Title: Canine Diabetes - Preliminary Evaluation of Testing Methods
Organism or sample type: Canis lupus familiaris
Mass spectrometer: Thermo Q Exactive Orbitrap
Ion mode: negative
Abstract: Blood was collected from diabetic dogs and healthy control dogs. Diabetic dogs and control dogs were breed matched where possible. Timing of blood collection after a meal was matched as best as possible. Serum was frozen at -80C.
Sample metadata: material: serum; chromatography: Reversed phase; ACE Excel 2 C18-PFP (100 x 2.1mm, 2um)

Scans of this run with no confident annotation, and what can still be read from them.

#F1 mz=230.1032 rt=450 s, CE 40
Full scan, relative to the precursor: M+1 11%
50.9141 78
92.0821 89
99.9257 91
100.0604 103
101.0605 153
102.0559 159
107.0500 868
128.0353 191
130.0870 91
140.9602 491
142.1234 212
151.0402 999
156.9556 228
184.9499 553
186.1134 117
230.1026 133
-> Best ion formula, uncertain: C10H16NO5-. (p = 0.77).
Fragment ions: 230.1026 = C10H16NO5- (precursor); 186.1134 = C9H16NO3-; 151.0402 = C8H7O3-; 142.1234 = C8H16NO-; 130.0870 = C6H12NO2-; 128.0353 = C5H6NO3-; 107.0500 = C7H7O-; 102.0559 = C4H8NO2-; 101.0605 = C5H9O2-
Candidates for C10H17NO5 [M-H]-, with the chance of each: 9% Glu-C5:0, CCCCC(=O)NC(CCC(=O)O)C(=O)O (in silico); 9% 2-(2-methylbutanoylamino)pentanedioic acid, CCC(C)C(=O)NC(CCC(=O)O)C(=O)O; 9% CC(C)CC(=O)NC(CCC(=O)O)C(=O)O; 73% other

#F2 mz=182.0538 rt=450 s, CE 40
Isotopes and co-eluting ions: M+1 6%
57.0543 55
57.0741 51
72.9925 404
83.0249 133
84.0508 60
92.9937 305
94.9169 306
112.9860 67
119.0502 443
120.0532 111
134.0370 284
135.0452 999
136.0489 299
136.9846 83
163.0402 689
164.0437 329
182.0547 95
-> The ion is C9H9O4-. What was isolated is the M+1 isotope of that ion. (p = 0.90)

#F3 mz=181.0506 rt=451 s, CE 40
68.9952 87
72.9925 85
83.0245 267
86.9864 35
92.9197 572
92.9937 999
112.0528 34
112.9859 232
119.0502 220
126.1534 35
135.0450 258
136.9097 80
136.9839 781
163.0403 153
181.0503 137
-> The ion is C9H9O4-. Some main peaks are unassigned, so the spectrum may be mixed. The spectrum may be mixed.

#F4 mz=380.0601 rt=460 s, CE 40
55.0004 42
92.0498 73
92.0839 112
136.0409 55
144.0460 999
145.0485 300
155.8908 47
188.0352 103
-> Likely formula C13H15NO8 ([M-H+HCOONa]-, ion C14H15NNaO10-). Another ion of the same compound would help confirm this. (p = 0.75).
Fragment ions: 188.0352 = C10H6NO3-; 144.0460 = C9H6NO-; 136.0409 = C7H6NO2-; 92.0498 = C6H6N-

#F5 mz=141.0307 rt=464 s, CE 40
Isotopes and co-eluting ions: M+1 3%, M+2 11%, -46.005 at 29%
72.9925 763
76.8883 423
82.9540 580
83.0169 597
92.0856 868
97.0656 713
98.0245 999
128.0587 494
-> Best ion formula, uncertain: C5H5N2O3-. Some main peaks are unassigned, so the spectrum may be mixed.

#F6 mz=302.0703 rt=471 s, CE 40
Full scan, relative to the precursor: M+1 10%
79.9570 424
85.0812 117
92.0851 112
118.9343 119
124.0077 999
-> Best ion formula, uncertain: C12H16NO6S-. (p = 0.54).
Fragment ions: 124.0077 = C2H6NO3S-
Candidates for C12H17NO6S [M-H]-, with the chance of each: 12% COc1cc(CCC(=O)NCCS(=O)(=O)O)ccc1O (in silico); 88% other

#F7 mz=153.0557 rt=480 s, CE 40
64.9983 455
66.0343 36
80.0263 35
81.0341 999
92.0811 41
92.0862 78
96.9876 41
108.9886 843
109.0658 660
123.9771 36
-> Best ion formula, uncertain: C8H9O3-. (p = 0.84) The spectrum may be mixed.
Fragment ions: 109.0658 = C7H9O-; 81.0341 = C5H5O-

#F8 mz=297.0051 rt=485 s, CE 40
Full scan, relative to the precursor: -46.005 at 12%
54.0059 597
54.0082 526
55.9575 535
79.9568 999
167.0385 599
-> The ion is C10H10NaO7S-. Another ion of the same compound would help confirm this. Some main peaks are unassigned, so the spectrum may be mixed.

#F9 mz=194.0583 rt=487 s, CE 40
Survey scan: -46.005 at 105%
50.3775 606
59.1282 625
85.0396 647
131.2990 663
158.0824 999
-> Best ion formula, uncertain: C7H13ClNO3-. Another ion of the same compound would help confirm this. Some main peaks are unassigned, so the spectrum may be mixed.

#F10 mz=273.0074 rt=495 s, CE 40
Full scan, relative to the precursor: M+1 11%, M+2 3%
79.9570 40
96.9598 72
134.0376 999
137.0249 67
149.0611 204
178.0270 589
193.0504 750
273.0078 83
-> [M-H]- of C10H10O7S; best candidate, uncertain: ferulic acid 4-sulfate, COc1cc(C=CC(=O)O)ccc1OS(=O)(=O)O. (p = 0.56).
Fragment ions: 273.0078 = C10H9O7S- (precursor); 193.0504 = C10H9O4-; 178.0270 = C9H6O4-•; 149.0611 = C9H9O2-; 137.0249 = C7H5O3-; 134.0376 = C8H6O2-•; 96.9598 = HO4S-
Candidates for C10H10O7S [M-H]-, with the chance of each: 56% ferulic acid 4-sulfate, COc1cc(C=CC(=O)O)ccc1OS(=O)(=O)O; 9% Isoferulic acid 3-sulfate, COc1ccc(C=CC(=O)O)cc1OS(=O)(=O)O; 35% other

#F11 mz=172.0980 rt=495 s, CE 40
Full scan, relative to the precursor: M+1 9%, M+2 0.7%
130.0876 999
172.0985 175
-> Tentatively N-acetyl-l-leucine, CC(=O)NC(CC(C)C)C(=O)O or a related isomer (C8H15NO3, [M-H]-). (p = 0.52).
Fragment ions: 172.0985 = C8H14NO3- (precursor); 130.0876 = C6H12NO2-
Candidates for C8H15NO3 [M-H]-, with the chance of each: 52% N-acetyl-l-leucine, CC(=O)NC(CC(C)C)C(=O)O; 19% N-Acetyl-allo-isoleucine, CCC(C)C(NC(C)=O)C(=O)O; 29% other

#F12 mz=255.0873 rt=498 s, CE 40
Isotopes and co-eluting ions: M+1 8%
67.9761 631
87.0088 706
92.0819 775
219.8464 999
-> The ion is C12H15O6-. This scan alone may not settle the call. Some main peaks are unassigned, so the spectrum may be mixed.

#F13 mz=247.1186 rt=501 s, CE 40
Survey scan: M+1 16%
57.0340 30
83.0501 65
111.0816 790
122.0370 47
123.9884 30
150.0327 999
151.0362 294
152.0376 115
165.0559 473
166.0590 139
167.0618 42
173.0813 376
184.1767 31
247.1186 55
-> Best ion formula, uncertain: C11H19O6-. (p = 0.80).
Fragment ions: 247.1186 = C11H19O6- (precursor); 173.0813 = C8H13O4-; 165.0559 = C9H9O3-; 150.0327 = C8H6O3-•; 111.0816 = C7H11O-; 83.0501 = C5H7O-

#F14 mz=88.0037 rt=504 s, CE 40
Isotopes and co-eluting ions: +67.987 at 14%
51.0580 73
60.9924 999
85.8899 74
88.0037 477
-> Best ion formula, uncertain: C2H2NO3-. (p = 0.54).
Fragment ions: 88.0037 = C2H2NO3- (precursor); 60.9924 = CHO3-
Candidates for C2H3NO3 [M-H]-, with the chance of each: 37% Oxamic acid, NC(=O)C(=O)O; 63% other

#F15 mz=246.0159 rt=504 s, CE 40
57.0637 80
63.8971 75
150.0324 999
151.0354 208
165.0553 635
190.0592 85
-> Likely formula C9H10O6S ([M-H]-, ion C9H9O6S-). What was isolated is the M+1 isotope of that ion. (p = 0.91)
